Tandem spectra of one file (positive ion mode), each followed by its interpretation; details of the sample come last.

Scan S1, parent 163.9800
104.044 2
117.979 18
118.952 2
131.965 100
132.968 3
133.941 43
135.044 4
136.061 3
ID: Likely inorganic or metal-containing ion. Estimated probability 0.65. It comes off at 17.3 min.

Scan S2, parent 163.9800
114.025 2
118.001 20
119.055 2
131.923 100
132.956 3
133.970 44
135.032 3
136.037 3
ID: Likely inorganic or metal-containing ion. A better scan would help confirm this. Estimated probability 0.78. It comes off at 17.3 min.

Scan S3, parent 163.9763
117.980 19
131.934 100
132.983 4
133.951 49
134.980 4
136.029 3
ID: Likely inorganic or metal-containing ion. Estimated probability 0.80. It comes off at 17.3 min.

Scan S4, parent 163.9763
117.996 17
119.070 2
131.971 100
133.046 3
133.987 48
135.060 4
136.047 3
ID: Likely inorganic or metal-containing ion. A better scan would help confirm this. Estimated probability 0.78. It comes off at 17.3 min.

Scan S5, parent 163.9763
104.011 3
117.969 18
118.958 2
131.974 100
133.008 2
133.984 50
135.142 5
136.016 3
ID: Likely inorganic or metal-containing ion. A better scan would help confirm this. Estimated probability 0.75. It comes off at 17.3 min.

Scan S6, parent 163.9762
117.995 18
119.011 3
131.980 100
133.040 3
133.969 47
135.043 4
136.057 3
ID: Likely inorganic or metal-containing ion. A better scan would help confirm this. Estimated probability 0.77. It comes off at 17.4 min.

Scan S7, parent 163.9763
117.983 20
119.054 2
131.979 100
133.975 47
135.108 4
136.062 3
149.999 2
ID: Likely inorganic or metal-containing ion. A better scan would help confirm this. Estimated probability 0.78. It comes off at 17.4 min.

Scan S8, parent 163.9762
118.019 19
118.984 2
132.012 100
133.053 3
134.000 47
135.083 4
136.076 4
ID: Likely inorganic or metal-containing ion. A better scan would help confirm this. Estimated probability 0.76. It comes off at 17.4 min.

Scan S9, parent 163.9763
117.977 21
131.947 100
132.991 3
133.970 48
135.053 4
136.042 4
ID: Likely inorganic or metal-containing ion. A better scan would help confirm this. Estimated probability 0.75. It comes off at 17.4 min.

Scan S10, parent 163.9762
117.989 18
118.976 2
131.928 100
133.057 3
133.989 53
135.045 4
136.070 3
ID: Likely inorganic or metal-containing ion. A better scan would help confirm this. Estimated probability 0.73. It comes off at 17.4 min.

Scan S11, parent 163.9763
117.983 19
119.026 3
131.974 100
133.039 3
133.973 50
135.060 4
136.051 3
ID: Likely inorganic or metal-containing ion. A better scan would help confirm this. Estimated probability 0.73. It comes off at 17.5 min.

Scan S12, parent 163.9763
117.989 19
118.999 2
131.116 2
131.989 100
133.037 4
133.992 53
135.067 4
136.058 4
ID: Likely inorganic or metal-containing ion. A better scan would help confirm this. Estimated probability 0.77. It comes off at 17.5 min.

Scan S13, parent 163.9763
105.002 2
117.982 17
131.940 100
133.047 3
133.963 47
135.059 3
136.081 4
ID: Likely inorganic or metal-containing ion. A better scan would help confirm this. Estimated probability 0.77. It comes off at 17.5 min.

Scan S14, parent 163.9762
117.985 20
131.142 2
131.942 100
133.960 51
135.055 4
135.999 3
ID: Likely inorganic or metal-containing ion. A better scan would help confirm this. Estimated probability 0.76. It comes off at 17.5 min.

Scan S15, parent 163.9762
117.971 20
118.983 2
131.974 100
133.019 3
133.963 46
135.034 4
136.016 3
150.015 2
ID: Likely inorganic or metal-containing ion. A better scan would help confirm this. Estimated probability 0.72. It comes off at 17.5 min.

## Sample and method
Organism: Homo sapiens
Mass spectrometer: LTQ Orbitrap Velos (Thermo Scientific)
Study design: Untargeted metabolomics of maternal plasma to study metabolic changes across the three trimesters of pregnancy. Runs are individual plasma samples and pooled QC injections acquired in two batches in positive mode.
Material: maternal plasma
Data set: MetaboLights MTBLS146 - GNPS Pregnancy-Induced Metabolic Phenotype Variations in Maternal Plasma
Keywords: Homo sapiens
